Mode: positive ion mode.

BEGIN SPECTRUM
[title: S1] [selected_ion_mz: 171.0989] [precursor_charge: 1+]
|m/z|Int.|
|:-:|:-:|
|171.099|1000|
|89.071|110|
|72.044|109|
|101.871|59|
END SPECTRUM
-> Ion formula C7H16NaO3+; adduct and structure open. Another ion of the same compound would help confirm this. Retention 13.8 min.

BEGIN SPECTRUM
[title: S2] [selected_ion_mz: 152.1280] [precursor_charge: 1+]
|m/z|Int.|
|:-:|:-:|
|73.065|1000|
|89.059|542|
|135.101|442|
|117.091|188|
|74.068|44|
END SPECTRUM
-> Mass differences fit NH3 to 135.101, H2O + NH3 to 117.091. Peaks explained: 89.059 C4H9O2+, 73.065 C4H9O+. Likely 2-(2-Ethoxyethoxy)ethanol, CCOCCOCCO (C6H14O3, [M+NH4]+). Likely class: Organooxygen compounds. Estimated probability 0.81. Retention 13.9 min.
Possible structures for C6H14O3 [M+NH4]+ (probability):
  2-(2-Ethoxyethoxy)ethanol, CCOCCOCCO, p=0.81
  something else, p=0.19

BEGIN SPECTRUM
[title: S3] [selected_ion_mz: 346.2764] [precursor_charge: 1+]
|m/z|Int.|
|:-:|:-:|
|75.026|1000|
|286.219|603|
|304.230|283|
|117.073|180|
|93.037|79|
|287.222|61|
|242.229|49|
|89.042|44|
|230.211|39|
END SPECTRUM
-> Mass differences fit C3H6 to 304.230. Formula candidates: C19H40NO2S+ (84% of fragment height). If right, neutral C19H39NO2S, [M+H]+. Assuming C19H40NO2S+: fragment formulas: 286.219 C16H32NOS+, 75.026 C3H7S+. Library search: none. Retention 14.0 min.

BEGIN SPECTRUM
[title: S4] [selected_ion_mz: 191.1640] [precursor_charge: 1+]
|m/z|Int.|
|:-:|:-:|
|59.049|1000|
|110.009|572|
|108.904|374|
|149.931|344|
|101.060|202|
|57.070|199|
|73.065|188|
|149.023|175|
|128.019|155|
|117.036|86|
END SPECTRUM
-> Assigned ions: 101.060 C5H9O2+, 59.049 C3H7O+. Likely formula C10H22O3 ([M+H]+, ion C10H23O3+). Much of the strong signal is not assigned to this ion. Retention 14.2 min.

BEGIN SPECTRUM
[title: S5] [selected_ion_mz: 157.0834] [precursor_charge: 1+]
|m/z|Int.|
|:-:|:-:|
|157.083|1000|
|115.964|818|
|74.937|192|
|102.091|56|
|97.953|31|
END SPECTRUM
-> Ion formula C6H14NaO3+; adduct and structure open. Another ion of the same compound would help confirm this. Much of the strong signal is not assigned to this ion. Retention 14.2 min.

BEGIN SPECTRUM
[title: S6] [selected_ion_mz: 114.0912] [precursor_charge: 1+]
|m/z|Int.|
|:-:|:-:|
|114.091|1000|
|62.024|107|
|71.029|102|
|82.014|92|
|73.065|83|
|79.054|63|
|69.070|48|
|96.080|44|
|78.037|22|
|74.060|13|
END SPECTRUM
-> Mass differences fit H2O to 96.080, H2O + NH3 to 79.054, CH3NO to 69.070. Ion formula C6H12NO+; adduct and structure open. Retention 14.2 min.

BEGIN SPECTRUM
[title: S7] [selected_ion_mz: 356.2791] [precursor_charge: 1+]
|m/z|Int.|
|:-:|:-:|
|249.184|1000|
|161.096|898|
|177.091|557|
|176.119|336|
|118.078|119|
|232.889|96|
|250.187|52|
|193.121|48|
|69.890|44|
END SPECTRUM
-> Best ion formula, uncertain: C20H38NO4+. Estimated probability 0.78. Retention 14.2 min.

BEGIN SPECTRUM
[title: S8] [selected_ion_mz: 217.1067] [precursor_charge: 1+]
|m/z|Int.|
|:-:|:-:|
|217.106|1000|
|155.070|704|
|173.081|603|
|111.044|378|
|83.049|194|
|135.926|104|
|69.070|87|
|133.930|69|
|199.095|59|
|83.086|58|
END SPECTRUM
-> Peaks explained: 173.081 C8H13O4+, 155.070 C8H11O3+. [M+H]+ of C10H16O5; a weak lead is Lactone G (AA-DEG), O=C1CCCCC(=O)OCCOCCO1 or something close to it. Estimated probability 0.66. Retention 14.2 min.
Possible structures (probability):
  Lactone G (AA-DEG), O=C1CCCCC(=O)OCCOCCO1 as [M+H]+, p=0.33
  bis(2-hydroxyethyl) hexanedioate, O=C(CCCCC(=O)OCCO)OCCO as [M+H-H2O]+, p=0.07
  6-[2-(2-hydroxyethoxy)ethoxy]-6-oxohexanoic acid, O=C(O)CCCCC(=O)OCCOCCO as [M+H-H2O]+, p=0.06
  something else, p=0.54

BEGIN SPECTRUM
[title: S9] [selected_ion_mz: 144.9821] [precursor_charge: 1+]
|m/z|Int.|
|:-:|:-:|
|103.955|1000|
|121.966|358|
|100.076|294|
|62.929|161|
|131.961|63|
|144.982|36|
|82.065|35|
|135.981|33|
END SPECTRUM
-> Likely inorganic or metal-containing ion. Estimated probability 0.80. Retention 14.0 min.

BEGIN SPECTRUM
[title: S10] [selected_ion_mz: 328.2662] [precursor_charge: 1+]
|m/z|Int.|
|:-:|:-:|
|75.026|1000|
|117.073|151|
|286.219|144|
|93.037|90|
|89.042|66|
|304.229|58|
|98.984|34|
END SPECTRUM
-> Mass differences fit C3H6 to 286.219. Formula candidates: C19H38NOS+ (75% of fragment height). If right, neutral C19H37NOS, [M+H]+. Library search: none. Retention 14.2 min.

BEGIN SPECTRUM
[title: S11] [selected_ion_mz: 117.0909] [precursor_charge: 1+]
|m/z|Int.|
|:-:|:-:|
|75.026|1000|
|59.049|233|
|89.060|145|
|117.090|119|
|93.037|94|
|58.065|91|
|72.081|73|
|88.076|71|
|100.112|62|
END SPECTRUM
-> Mass differences fit C2H4 to 89.060. Ion formula C6H13O2+; adduct and structure open. This scan alone may not settle the call. Much of the strong signal is not assigned to this ion. Retention 14.0 min.

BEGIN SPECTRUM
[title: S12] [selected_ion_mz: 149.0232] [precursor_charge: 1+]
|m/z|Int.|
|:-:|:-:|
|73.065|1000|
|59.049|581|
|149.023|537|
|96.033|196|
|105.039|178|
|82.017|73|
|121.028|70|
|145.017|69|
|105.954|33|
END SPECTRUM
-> Ion formula C8H5O3+; adduct and structure open. This scan alone may not settle the call. Much of the strong signal is not assigned to this ion. Retention 14.2 min.

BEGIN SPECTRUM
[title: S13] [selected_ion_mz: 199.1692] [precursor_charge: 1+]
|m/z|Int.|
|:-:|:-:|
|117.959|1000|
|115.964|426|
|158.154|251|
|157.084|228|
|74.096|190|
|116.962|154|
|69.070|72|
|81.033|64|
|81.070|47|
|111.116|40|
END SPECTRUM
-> Peaks explained: 81.070 C6H9+, 81.033 C5H5O+, 69.070 C5H9+. Likely formula C12H22O2 ([M+H]+, ion C12H23O2+). Much of the strong signal is not assigned to this ion. Retention 14.2 min.

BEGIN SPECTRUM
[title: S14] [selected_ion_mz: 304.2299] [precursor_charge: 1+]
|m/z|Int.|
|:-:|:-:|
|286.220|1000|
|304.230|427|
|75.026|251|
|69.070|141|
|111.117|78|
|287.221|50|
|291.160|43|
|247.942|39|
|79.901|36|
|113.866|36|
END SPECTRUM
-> Mass differences fit H2O to 286.220. Best ion formula, uncertain: C16H34NO2S+. This scan alone may not settle the call. Estimated probability 0.81. Retention 14.1 min.
Possible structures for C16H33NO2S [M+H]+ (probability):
  4-[[methyl(9-sulfanylnonyl)amino]methyl]oxan-4-ol, CN(CCCCCCCCCS)CC1(O)CCOCC1, p=0.17
  something else, p=0.83

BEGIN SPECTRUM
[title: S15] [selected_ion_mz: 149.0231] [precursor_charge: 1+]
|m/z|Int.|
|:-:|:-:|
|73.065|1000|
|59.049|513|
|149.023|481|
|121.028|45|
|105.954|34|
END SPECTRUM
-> Ion formula C8H5O3+; adduct and structure open. This scan alone may not settle the call. Much of the strong signal is not assigned to this ion. Retention 13.9 min.

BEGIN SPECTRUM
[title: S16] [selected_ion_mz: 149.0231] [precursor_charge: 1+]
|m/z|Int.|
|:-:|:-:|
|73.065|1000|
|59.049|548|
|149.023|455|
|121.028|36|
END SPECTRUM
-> Ion formula C8H5O3+; adduct and structure open. This scan alone may not settle the call. Much of the strong signal is not assigned to this ion. Retention 14.0 min.

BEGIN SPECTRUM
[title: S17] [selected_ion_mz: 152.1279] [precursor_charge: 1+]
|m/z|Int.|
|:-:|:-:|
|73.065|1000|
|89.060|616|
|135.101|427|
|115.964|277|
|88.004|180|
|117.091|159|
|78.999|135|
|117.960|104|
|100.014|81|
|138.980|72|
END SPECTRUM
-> Mass differences fit NH3 to 135.101, H2O + NH3 to 117.091. Fragments: 89.060 C4H9O2+, 73.065 C4H9O+. [M+NH4]+ of C6H14O3; best candidate, uncertain: 2-(2-Ethoxyethoxy)ethanol, CCOCCOCCO. Likely class: Organooxygen compounds. Estimated probability 0.67. Retention 14.1 min.
Possible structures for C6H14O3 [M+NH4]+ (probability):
  2-(2-Ethoxyethoxy)ethanol, CCOCCOCCO, p=0.67
  something else, p=0.33

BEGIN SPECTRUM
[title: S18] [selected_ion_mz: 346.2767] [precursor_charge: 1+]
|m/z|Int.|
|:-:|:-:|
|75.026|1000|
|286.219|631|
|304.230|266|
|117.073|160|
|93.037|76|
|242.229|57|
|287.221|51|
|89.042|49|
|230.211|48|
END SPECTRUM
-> Mass differences fit C3H6 to 304.230. Formula candidates: C19H40NO2S+ (84% of fragment height). If right, neutral C19H39NO2S, [M+H]+. Assuming C19H40NO2S+: fragment formulas: 286.219 C16H32NOS+, 75.026 C3H7S+. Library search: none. Retention 14.2 min.

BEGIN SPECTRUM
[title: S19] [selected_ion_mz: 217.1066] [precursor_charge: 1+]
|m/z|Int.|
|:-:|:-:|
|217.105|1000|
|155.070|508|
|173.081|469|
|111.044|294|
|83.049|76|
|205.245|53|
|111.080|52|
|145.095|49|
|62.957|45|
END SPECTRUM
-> Formula candidates: C10H17O5+ (79% of fragment height). If right, neutral C10H16O5, [M+H]+. Assuming C10H17O5+: assigned ions: 173.081 C8H13O4+, 155.070 C8H11O3+, 111.080 C7H11O+, 111.044 C6H7O2+, 83.049 C5H7O+. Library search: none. Retention 14.0 min.

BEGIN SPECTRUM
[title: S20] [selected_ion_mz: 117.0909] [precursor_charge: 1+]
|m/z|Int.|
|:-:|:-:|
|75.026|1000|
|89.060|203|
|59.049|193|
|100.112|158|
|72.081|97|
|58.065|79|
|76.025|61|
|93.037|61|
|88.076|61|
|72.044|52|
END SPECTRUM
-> Mass differences fit C2H4 to 89.060. Ion formula C6H13O2+; adduct and structure open. This scan alone may not settle the call. Much of the strong signal is not assigned to this ion. Retention 14.2 min.

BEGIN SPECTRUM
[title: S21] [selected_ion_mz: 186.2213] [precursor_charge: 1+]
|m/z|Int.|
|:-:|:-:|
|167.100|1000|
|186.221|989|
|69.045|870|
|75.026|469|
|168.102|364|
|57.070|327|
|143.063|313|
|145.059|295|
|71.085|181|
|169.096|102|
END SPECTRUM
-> Best ion formula, uncertain: C12H28N+. This spectrum alone may not be enough to confirm it. Much of the strong signal is not assigned to this ion. Retention 14.0 min.

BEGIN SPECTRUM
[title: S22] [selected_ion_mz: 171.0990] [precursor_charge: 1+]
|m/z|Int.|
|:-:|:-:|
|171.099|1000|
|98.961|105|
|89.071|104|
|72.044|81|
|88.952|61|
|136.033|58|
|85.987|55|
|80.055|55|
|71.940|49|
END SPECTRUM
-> Ion formula C7H16NaO3+; adduct and structure open. Another ion of the same compound would help confirm this. Retention 14.2 min.

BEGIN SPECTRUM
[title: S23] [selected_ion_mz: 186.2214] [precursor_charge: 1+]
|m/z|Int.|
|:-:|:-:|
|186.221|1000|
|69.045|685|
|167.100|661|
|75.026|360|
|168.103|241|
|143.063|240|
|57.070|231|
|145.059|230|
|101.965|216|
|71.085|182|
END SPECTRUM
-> Best ion formula, uncertain: C12H28N+. This scan alone may not settle the call. Much of the strong signal is not assigned to this ion. Retention 14.2 min.

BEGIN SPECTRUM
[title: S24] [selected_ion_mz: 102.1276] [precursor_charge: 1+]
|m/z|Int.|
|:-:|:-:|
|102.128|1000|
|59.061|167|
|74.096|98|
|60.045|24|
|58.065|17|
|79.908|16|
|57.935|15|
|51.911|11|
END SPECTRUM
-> Mass differences fit C2H4 to 74.096. Fragment formulas: 74.096 C4H12N+, 58.065 C3H8N+. Ion formula C6H16N+; adduct and structure open. Retention 14.0 min.

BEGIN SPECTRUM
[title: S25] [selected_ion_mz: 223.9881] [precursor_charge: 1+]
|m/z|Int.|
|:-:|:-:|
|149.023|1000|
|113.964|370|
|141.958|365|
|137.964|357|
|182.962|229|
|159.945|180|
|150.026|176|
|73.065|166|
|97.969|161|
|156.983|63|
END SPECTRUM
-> Likely inorganic or metal-containing ion. Estimated probability 0.80. Retention 14.0 min.

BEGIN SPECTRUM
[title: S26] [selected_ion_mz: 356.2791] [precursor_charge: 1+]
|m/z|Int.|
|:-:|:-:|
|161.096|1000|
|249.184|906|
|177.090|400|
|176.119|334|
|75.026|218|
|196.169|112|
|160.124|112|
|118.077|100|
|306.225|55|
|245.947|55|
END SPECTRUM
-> Main product ions: 196.169 C12H22NO+, 177.090 C11H13O2+, 161.096 C11H13O+. [M+NH4]+ of C20H34O4; best candidate, uncertain: 1,4-bis(2-tert-butylperoxypropan-2-yl)benzene, CC(C)(C)OOC(C)(C)c1ccc(C(C)(C)OOC(C)(C)C)cc1. Estimated probability 0.55. Retention 14.0 min.
Possible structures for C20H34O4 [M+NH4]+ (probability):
  1,4-bis(2-tert-butylperoxypropan-2-yl)benzene, CC(C)(C)OOC(C)(C)c1ccc(C(C)(C)OOC(C)(C)C)cc1, p=0.55
  something else, p=0.45

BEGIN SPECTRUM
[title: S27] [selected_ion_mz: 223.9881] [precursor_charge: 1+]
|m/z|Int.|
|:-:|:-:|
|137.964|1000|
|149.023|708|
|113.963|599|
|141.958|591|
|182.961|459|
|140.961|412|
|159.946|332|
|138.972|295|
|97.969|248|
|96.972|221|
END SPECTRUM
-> Likely inorganic or metal-containing ion. Estimated probability 0.80. Retention 14.2 min.

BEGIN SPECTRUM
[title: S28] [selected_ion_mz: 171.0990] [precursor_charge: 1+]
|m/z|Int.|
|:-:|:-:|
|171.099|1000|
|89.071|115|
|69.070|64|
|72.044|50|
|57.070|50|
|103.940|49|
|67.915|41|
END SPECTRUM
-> Ion formula C7H16NaO3+; adduct and structure open. Another ion of the same compound would help confirm this. Retention 14.0 min.

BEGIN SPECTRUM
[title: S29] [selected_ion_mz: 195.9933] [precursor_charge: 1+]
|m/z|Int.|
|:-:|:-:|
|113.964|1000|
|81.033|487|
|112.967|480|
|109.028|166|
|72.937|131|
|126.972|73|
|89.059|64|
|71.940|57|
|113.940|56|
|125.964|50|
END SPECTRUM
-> Likely inorganic or metal-containing ion. Estimated probability 0.80. Retention 14.2 min.

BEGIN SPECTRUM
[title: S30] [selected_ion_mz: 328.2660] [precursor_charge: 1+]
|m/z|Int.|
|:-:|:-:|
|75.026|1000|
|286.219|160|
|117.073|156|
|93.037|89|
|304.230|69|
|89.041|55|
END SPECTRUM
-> Mass differences fit C3H6 to 286.219. Formula candidates: C19H38NOS+ (75% of fragment height). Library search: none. Retention 14.0 min.

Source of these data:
Organisms in the study include: Aspergillaceae sp., Meruliaceae sp.
Mass spectrometer: Q Exactive Plus
Study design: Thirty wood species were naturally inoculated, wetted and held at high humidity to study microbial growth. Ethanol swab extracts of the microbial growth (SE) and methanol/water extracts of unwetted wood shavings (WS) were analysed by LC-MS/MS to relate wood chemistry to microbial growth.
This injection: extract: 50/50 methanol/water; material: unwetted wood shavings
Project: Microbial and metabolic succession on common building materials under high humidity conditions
Tags: metabolomics, built environment, wood
